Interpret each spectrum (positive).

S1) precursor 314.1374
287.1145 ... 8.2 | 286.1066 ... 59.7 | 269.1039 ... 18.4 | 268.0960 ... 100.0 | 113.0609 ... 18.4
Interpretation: Likely Coumarin 314, CCOC(=O)c1cc2cc3c4c(c2oc1=O)CCCN4CCC3 or a close isomer (C18H19NO4, [M+H]+). Class: Coumarins and derivatives. Confidence 0.89. Elutes at 0.4 min.
Assigned peaks: 286.1066: C16H16NO4+ loss of C2H4; 269.1039: C16H15NO3+•; 268.0960: C16H14NO3+ loss of C2H6O
Candidates for C18H19NO4 [M+H]+, with the chance of each: Coumarin 314, CCOC(=O)c1cc2cc3c4c(c2oc1=O)CCCN4CCC3: 0.43; something else: 0.57

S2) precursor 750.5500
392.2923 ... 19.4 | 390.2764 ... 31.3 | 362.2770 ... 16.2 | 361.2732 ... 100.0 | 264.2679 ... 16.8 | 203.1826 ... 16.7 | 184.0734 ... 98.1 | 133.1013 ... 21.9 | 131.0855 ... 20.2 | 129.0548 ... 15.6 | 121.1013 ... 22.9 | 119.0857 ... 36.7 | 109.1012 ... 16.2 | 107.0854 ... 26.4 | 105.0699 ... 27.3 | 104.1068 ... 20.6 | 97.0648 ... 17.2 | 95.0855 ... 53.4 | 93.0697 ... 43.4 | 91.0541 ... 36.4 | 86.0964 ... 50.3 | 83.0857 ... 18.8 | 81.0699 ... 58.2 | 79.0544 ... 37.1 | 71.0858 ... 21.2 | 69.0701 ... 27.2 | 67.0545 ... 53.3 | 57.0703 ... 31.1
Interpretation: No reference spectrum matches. No confident formula. Elutes at 0.7 min.

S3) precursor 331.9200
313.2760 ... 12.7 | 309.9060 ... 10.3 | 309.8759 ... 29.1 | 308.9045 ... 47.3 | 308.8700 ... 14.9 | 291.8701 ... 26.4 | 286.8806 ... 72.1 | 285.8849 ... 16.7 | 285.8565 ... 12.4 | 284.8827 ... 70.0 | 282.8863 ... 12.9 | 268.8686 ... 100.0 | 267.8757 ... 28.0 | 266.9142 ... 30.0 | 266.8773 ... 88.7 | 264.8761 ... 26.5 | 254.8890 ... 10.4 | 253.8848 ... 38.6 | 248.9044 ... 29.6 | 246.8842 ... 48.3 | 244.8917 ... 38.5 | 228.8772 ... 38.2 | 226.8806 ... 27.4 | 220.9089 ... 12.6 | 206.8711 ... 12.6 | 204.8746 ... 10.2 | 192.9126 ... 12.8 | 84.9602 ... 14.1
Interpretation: Reads as inorganic or metal-containing ion. Confidence 0.80. Elutes at 0.9 min.

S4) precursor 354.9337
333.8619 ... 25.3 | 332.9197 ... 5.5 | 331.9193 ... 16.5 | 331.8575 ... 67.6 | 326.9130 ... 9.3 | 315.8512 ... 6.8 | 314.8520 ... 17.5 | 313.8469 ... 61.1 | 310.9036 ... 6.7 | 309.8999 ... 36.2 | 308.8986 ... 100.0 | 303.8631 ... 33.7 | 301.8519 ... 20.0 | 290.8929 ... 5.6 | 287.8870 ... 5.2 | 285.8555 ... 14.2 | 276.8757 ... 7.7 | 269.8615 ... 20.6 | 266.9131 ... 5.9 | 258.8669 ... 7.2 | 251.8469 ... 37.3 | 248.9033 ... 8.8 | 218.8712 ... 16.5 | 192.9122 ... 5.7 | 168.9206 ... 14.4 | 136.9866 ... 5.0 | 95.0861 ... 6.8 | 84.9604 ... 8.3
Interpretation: Reads as inorganic or metal-containing ion. Confidence 0.80. Elutes at 0.9 min.

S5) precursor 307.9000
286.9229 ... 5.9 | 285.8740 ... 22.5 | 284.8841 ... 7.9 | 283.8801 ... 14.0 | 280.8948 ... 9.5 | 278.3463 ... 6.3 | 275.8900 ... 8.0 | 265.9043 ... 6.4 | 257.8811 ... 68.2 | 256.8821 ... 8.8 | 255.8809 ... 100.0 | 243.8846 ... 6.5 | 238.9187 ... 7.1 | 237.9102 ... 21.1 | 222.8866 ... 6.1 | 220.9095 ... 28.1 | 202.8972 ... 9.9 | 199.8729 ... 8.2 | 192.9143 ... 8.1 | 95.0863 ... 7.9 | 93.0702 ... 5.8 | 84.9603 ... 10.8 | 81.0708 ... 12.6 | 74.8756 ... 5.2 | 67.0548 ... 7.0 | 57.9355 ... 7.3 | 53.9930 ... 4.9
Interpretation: Reads as inorganic or metal-containing ion. Confidence 0.80. Elutes at 0.9 min.

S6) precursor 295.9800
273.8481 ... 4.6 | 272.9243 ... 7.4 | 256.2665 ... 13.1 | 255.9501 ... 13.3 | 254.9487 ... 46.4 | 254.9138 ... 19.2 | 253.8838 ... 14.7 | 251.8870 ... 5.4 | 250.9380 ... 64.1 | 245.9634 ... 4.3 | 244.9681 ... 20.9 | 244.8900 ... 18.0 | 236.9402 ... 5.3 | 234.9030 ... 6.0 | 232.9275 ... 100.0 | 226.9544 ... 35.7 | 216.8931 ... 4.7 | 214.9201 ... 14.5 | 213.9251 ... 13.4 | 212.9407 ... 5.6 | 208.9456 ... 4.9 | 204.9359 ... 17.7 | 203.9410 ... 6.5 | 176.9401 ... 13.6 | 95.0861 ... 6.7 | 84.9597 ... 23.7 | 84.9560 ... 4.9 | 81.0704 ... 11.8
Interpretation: Reads as inorganic or metal-containing ion. Confidence 0.80. Elutes at 1.0 min.

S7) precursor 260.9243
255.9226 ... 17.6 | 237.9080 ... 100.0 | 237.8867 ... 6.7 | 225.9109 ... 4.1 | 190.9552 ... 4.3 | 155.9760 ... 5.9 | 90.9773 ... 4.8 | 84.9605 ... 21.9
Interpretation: Reads as inorganic or metal-containing ion. Confidence 0.80. Elutes at 1.0 min.

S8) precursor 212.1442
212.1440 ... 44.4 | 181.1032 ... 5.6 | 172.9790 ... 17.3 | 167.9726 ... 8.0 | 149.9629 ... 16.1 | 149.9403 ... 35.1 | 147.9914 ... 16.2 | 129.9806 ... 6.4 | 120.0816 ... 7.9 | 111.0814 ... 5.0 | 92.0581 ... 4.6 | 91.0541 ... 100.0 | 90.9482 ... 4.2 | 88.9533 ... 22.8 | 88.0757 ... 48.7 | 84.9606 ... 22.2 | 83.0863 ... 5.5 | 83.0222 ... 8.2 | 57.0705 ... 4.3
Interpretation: The ion is C15H18N+. Much of the strong signal is not assigned to this ion. Elutes at 2.3 min.

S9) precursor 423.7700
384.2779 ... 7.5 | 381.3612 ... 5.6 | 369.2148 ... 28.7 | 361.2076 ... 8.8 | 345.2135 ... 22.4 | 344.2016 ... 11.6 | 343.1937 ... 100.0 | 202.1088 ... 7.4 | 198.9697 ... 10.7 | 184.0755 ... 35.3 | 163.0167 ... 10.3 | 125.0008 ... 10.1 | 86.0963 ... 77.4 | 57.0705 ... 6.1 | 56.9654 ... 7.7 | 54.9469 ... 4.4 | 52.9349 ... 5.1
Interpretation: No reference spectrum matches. No confident formula. Elutes at 4.9 min.

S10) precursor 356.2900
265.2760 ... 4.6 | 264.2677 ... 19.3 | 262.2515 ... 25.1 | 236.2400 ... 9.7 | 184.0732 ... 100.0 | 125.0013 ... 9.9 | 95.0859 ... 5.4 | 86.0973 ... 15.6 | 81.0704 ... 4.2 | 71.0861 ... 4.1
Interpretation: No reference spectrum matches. No confident formula. Elutes at 4.9 min.

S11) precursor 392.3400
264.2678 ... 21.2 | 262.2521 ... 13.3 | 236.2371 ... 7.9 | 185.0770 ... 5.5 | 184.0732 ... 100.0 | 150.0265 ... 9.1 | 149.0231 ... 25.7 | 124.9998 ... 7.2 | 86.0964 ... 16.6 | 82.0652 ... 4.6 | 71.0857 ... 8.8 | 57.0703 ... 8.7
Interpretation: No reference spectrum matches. No confident formula. Elutes at 5.1 min.

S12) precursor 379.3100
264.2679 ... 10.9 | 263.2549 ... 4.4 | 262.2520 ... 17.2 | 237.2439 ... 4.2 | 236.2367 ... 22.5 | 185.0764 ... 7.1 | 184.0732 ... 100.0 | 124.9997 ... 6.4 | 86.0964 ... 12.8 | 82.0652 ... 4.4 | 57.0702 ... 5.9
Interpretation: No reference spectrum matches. No confident formula. Elutes at 5.2 min.

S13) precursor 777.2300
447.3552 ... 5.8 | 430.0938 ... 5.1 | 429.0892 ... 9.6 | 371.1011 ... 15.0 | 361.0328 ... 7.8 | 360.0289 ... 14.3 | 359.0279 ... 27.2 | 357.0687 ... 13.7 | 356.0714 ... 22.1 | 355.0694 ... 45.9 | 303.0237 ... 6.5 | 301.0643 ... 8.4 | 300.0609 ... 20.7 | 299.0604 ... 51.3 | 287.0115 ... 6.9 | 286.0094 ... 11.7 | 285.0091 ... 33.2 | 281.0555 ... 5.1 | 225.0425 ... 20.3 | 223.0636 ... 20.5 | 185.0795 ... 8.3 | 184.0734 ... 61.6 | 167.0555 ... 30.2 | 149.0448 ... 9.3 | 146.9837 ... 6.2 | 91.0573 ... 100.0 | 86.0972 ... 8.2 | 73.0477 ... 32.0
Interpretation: Reads as siloxane background ion. Confidence 0.95. Elutes at 5.7 min.

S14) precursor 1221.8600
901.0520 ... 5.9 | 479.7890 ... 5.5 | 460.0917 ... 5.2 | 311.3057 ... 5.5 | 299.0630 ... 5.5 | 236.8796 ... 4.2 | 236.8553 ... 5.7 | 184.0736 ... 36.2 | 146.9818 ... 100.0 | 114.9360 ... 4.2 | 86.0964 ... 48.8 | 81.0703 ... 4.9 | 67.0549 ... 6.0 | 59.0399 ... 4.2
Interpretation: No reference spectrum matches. No confident formula. Elutes at 6.1 min.

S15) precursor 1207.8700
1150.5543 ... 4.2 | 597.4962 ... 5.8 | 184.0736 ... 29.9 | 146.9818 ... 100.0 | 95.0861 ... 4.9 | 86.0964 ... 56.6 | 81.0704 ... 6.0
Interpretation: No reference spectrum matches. No confident formula. Elutes at 6.1 min.

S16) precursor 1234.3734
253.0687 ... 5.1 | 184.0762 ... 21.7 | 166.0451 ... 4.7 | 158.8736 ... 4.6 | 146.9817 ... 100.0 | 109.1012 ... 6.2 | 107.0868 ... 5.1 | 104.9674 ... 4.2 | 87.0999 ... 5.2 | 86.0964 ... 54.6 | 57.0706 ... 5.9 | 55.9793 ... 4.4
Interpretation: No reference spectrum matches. No confident formula. Elutes at 6.5 min.

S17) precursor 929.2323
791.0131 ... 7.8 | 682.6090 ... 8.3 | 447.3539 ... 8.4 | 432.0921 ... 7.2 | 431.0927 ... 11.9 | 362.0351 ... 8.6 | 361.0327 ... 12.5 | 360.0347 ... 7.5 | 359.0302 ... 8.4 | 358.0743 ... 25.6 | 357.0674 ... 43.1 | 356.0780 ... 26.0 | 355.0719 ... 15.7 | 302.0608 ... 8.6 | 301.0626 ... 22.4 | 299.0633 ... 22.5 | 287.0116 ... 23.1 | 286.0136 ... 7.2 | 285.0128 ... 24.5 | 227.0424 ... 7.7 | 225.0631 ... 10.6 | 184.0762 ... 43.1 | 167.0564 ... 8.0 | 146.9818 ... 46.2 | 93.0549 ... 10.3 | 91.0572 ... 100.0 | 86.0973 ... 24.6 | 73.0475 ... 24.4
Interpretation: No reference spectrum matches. No confident formula. Elutes at 6.5 min.

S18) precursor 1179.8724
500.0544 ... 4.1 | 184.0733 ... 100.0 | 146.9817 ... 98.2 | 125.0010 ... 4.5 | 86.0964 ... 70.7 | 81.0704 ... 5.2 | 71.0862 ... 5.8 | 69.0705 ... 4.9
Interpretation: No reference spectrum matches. No confident formula. Elutes at 6.6 min.

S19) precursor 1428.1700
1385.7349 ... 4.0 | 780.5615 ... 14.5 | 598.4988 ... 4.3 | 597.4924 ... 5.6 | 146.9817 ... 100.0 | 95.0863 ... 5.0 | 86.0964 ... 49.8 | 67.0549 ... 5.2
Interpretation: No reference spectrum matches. No confident formula. Elutes at 6.7 min.

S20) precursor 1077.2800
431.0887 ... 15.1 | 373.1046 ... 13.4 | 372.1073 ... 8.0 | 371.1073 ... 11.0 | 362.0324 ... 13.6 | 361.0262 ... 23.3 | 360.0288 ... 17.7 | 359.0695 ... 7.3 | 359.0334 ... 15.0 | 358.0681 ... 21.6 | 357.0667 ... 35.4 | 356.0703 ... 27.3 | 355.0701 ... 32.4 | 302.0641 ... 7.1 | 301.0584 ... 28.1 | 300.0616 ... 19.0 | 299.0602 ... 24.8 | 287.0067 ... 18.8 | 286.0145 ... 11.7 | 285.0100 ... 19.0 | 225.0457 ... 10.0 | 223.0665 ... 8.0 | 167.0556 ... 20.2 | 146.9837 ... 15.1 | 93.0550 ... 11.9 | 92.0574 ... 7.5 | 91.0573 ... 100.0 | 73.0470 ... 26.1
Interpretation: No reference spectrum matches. No confident formula. Elutes at 6.8 min.

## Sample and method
Instrument: Q Exactive
Preparation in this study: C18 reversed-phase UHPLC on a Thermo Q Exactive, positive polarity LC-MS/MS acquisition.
Run type: pooled QC
Method: C18 RP-UHPLC, positive mode, Q Exactive
Project: ONR HumanStudy
